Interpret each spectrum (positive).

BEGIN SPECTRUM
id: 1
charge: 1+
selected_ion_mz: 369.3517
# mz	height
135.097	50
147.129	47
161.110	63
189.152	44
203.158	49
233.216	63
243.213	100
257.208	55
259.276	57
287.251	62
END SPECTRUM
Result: Best ion formula, uncertain: C27H45+. A better scan would help confirm this. Some main peaks are unassigned, so the spectrum may be mixed. Observed at 29.0 min.

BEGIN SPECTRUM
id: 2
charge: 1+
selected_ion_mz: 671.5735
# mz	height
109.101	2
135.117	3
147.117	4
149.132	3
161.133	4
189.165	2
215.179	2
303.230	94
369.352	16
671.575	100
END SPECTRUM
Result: Tentatively the lipid CE 18:2 (C45H76O2, [M+Na]+). Observed at 28.8 min.
Peak assignments: 147.117: C11H15+; 161.133: C12H17+; 303.230: C18H32NaO2+; 369.352: C27H45+; 671.575: precursor

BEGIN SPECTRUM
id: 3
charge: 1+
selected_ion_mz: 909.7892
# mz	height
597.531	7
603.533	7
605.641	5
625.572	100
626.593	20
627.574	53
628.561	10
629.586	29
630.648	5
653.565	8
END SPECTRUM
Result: Ion formula C57H106NaO6+; adduct and structure open. A better scan would help confirm this. Observed at 29.0 min.

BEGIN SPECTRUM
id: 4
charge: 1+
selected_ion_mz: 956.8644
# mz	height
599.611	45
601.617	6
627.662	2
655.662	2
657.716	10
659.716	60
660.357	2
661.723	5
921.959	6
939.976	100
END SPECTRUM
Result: Best ion formula, uncertain: C61H114NO6+. Observed at 29.0 min.

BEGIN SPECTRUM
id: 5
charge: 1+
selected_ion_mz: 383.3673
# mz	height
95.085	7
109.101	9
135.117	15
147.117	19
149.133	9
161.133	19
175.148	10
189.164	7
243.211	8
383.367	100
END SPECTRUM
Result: Ion formula C28H47+; adduct and structure open. Observed at 28.9 min.
Peak assignments: 95.085: C7H11+; 109.101: C8H13+; 135.117: C10H15+; 147.117: C11H15+; 149.133: C11H17+; 161.133: C12H17+; 175.148: C13H19+; 189.164: C14H21+ loss of C14H26; 243.211: C18H27+ loss of C10H20; 383.367: precursor
Structure candidates, most likely first: 0.30 Campesterol, CC(C)C(C)CCC(C)C1CCC2C3CC=C4CC(O)CCC4(C)C3CCC12C as [M+H-H2O]+; 0.04 6alpha-hydroxycampestanol, CC(C)C(C)CCC(C)C1CCC2C3CC(O)C4CC(O)CCC4(C)C3CCC12C as [M+H-2H2O]+; 0.66 other

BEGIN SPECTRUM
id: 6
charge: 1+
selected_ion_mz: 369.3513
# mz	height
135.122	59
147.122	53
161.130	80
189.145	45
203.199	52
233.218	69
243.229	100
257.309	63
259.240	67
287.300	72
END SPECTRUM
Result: Ion formula C27H45+; adduct and structure open. A better scan would help confirm this. Some main peaks are unassigned, so the spectrum may be mixed. Observed at 28.8 min.

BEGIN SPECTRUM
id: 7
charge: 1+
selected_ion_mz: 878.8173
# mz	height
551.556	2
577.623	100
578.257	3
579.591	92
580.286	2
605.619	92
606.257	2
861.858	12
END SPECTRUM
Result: Ion formula C55H108NO6+; adduct and structure open. A better scan would help confirm this. Observed at 28.9 min.

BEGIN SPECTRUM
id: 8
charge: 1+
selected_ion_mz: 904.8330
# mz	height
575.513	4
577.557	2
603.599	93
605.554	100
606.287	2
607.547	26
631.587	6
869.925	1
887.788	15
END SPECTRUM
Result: Ion formula C57H110NO6+; adduct and structure open. Observed at 28.9 min.

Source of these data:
Organism: Homo sapiens
Mass spectrometer: LTQ Velos ETD
Method: LC-MS/MS lipidomics, positive mode
Material: blood plasma
Clinical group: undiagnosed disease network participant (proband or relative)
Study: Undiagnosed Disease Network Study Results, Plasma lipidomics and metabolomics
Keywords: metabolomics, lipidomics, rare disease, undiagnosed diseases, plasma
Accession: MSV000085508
